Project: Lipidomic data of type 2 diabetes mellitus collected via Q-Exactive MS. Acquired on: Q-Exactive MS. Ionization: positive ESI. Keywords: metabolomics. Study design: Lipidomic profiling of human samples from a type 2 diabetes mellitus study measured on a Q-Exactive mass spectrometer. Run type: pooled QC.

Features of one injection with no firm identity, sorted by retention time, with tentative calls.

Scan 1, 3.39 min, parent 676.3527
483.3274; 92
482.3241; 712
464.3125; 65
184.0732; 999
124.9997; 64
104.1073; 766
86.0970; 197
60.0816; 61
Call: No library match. Formula: undetermined. Fragments with one fitting formula: 104.1073 C5H14NO+, 86.0970 C5H12N+. Commonly read as 104.1073 (choline), though other structures fit.

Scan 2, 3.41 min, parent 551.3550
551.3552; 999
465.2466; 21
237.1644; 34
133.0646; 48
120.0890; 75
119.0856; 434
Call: Tentative composition C29H52NaO8+. Another ion of the same compound would help confirm this.
Assigned peaks: 119.0856 C9H11+ | 133.0646 C9H9O+ | 237.1644 C18H21+ | 465.2466 C23H38NaO8+ | 551.3552 C29H52NaO8+ (precursor)

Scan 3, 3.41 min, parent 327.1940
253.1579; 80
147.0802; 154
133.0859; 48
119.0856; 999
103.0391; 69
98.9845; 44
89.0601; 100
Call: Tentative composition C21H27O3+.
Assigned peaks: 103.0391 C4H7O3+ | 119.0856 C9H11+ | 147.0802 C10H11O+

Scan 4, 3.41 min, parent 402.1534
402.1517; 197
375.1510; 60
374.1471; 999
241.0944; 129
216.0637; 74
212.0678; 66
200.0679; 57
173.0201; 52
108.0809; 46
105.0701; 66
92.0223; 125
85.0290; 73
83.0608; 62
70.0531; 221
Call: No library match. Formula: undetermined. Fragments with one fitting formula: 105.0701 C8H9+, 85.0290 C4H5O2+, 83.0608 C4H7N2+.

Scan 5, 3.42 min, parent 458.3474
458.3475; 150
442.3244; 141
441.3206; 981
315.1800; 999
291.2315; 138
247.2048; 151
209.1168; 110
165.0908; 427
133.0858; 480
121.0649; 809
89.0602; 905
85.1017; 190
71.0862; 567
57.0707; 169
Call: Tentatively CCCCCCC(C)(C)c1ccc(OCCOCCOCCOCCOCCO)cc1 or a related isomer (C25H44O6, [M+NH4]+).
Assigned peaks: 57.0707 C4H9+ | 71.0862 C5H11+ | 85.1017 C6H13+ | 121.0649 C8H9O+ | 165.0908 C10H13O2+ | 315.1800 C16H27O6+ | 458.3475 C25H48NO6+ (precursor)
Candidates for C25H44O6 [M+NH4]+, with the chance of each: CCCCCCC(C)(C)c1ccc(OCCOCCOCCOCCOCCO)cc1: 0.40 | CCCCCCCCCc1ccc(OCCOCCOCCOCCOCCO)cc1: 0.12 | CCC(C)CCC(CC)c1ccc(OCCOCCOCCOCCOCCO)cc1: 0.03 | none of these: 0.45

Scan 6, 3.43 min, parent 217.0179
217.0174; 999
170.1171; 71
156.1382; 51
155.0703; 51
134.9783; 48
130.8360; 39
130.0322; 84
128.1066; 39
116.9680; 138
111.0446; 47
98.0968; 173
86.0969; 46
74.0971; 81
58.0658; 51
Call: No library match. Formula: undetermined. Fragments with one fitting formula: 111.0446 C6H7O2+.

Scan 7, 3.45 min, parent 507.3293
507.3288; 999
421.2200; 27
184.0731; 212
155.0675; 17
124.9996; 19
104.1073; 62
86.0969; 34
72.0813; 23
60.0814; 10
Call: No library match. Formula: undetermined. Fragments with one fitting formula: 104.1073 C5H14NO+, 86.0969 C5H12N+, 72.0813 C4H10N+. Commonly read as 104.1073 (choline), though other structures fit.

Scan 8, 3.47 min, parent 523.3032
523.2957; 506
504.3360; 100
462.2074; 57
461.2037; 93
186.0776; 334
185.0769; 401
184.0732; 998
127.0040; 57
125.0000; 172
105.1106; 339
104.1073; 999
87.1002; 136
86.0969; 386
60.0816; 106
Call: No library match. Formula: undetermined. Fragments with one fitting formula: 104.1073 C5H14NO+, 86.0969 C5H12N+. Commonly read as 104.1073 (choline), though other structures fit.

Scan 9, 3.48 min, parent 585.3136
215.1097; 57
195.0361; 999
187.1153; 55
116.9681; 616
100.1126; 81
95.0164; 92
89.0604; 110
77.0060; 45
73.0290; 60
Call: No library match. Formula: undetermined. Fragments with one fitting formula: 100.1126 C6H14N+, 89.0604 C4H9O2+, 73.0290 C3H5O2+.

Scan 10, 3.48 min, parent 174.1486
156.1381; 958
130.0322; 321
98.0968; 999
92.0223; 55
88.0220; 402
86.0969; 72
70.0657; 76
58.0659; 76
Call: The ion is C9H20NO2+.
Assigned peaks: 58.0659 C3H8N+ | 70.0657 C4H8N+ | 86.0969 C5H12N+ | 98.0968 C6H12N+ | 156.1381 C9H18NO+
Candidates for C9H21NO3 [M+H-H2O]+, with the chance of each: Triisopropanolamine, CC(O)CN(CC(C)O)CC(C)O: 0.30 | none of these: 0.70

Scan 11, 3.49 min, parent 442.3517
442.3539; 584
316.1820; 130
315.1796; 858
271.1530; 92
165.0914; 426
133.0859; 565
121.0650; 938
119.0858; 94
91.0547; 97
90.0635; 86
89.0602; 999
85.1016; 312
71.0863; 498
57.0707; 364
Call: Ion C25H48NO5+, likely [M+NH4]+ of C25H44O5; structure open.
Assigned peaks: 57.0707 C4H9+ | 71.0863 C5H11+ | 85.1016 C6H13+ | 91.0547 C7H7+ | 119.0858 C9H11+ | 121.0650 C8H9O+ | 165.0914 C10H13O2+ | 442.3539 C25H48NO5+ (precursor)

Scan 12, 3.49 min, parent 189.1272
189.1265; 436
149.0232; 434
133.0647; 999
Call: Tentative composition C13H17O+. This spectrum alone may not be enough to confirm it.
Assigned peaks: 133.0647 C9H9O+ | 189.1265 C13H17O+ (precursor)

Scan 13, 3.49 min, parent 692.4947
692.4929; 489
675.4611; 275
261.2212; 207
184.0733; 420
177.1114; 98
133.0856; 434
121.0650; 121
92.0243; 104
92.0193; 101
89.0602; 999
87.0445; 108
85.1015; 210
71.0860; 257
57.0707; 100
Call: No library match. Formula: undetermined. Fragments with one fitting formula: 121.0650 C8H9O+, 92.0243 C4H2N3+, 89.0602 C4H9O2+, 87.0445 C4H7O2+, 85.1015 C6H13+, 71.0860 C5H11+. Commonly read as 89.0602 (polyethylene glycol unit), though other structures fit.

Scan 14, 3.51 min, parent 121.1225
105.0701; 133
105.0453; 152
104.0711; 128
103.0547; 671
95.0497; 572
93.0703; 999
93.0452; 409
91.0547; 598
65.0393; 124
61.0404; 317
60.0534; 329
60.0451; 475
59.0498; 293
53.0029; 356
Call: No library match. Formula: undetermined.

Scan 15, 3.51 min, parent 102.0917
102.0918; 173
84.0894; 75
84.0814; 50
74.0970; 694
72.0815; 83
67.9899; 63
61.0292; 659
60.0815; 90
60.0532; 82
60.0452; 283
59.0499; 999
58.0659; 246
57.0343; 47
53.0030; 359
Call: Tentative composition C5H12NO+. May be an in-source fragment.
Assigned peaks: 57.0343 C3H5O+ | 58.0659 C3H8N+ | 59.0499 C3H7O+ | 60.0452 C2H6NO+ | 60.0815 C3H10N+ | 72.0815 C4H10N+ | 74.0970 C4H12N+ | 84.0814 C5H10N+ | 102.0918 C5H12NO+ (precursor)
